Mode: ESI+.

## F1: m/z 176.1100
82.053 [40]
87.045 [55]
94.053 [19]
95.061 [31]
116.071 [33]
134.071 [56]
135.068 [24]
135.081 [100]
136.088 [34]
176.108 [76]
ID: Unassigned. Observed at 7.6 min.

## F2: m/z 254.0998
87.045 [56] C4H7O2+ loss of C6H10NNaO3
101.060 [5] C5H9O2+ loss of C5H8NNaO3
172.097 [100] C8H14NO3+ loss of C2H3NaO2
173.100 [11]
186.112 [8] C9H16NO3+ loss of CHNaO2
194.079 [5] C8H13NNaO3+ loss of C2H4O2
254.099 [15] C10H17NNaO5+ precursor
ID: Tentatively 2-[acetyl(2-acetyloxyethyl)amino]ethyl acetate, CC(=O)OCCN(CCOC(C)=O)C(C)=O (C10H17NO5, [M+Na]+). Likely class: Carboxylic acids and derivatives. (p = 0.65). Observed at 7.6 min.
Possible structures for C10H17NO5 [M+Na]+ (probability): 2-[acetyl(2-acetyloxyethyl)amino]ethyl acetate, CC(=O)OCCN(CCOC(C)=O)C(C)=O, p=0.65; none of these, p=0.35

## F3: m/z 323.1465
87.045 [1] C4H7O2+
90.978 [2]
97.103 [1]
172.099 [1]
189.052 [1] C9H10NaO3+ loss of C6H14O3
243.231 [1]
251.125 [12] C12H20NaO4+ loss of C3H4O2
255.061 [1]
323.146 [100] C15H24NaO6+ precursor
ID: Tentative composition C15H24NaO6+. A better scan would help confirm this. (p = 0.86). Observed at 7.6 min.

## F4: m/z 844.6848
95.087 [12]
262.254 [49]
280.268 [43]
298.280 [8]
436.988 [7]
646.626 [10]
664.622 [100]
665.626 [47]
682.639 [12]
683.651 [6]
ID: Composition C48H94NO10+; not identified further. A better scan would help confirm this. Observed at 7.6 min.

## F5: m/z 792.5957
85.077 [1]
376.323 [1] C24H42NO2+
482.308 [3] C24H45NNaO7+
630.555 [1]
792.595 [100] C44H83NNaO9+ precursor
ID: Tentatively the lipid HexCer 38:2;O3 (C44H83NO9, [M+Na]+). A better scan would help confirm this. (p = 0.69). Observed at 7.6 min.

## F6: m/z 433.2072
90.978 [7]
111.046 [9]
155.070 [100] C8H11O3+
156.076 [11]
163.000 [22]
173.081 [22] C8H13O4+
217.111 [17]
230.989 [7]
389.189 [10]
433.207 [50] C20H33O10+ precursor
ID: Tentatively 1,4,7,14,17,20-hexaoxacyclohexacosane-8,13,21,26-tetrone, O=C1CCCCC(=O)OCCOCCOC(=O)CCCCC(=O)OCCOCCO1 (C20H32O10, [M+H]+). Likely class: Carboxylic acids and derivatives. A better scan would help confirm this. (p = 0.61). Observed at 7.6 min.
Possible structures for C20H32O10 [M+H]+ (probability): 1,4,7,14,17,20-hexaoxacyclohexacosane-8,13,21,26-tetrone, O=C1CCCCC(=O)OCCOCCOC(=O)CCCCC(=O)OCCOCCO1, p=0.61; none of these, p=0.39

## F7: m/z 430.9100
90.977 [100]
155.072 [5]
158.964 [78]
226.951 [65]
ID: Reads as inorganic or metal-containing ion. (p = 0.80). Observed at 7.6 min.

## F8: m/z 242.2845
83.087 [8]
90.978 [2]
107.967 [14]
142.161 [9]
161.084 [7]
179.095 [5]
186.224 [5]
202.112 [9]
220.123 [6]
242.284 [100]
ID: Tentative composition C16H36N+. Observed at 7.6 min.

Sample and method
Species: Zea mays
Acquired on: Q-Exactive
Run details: method: Q-Exactive LC-MS/MS
Study: 3D-Maize I
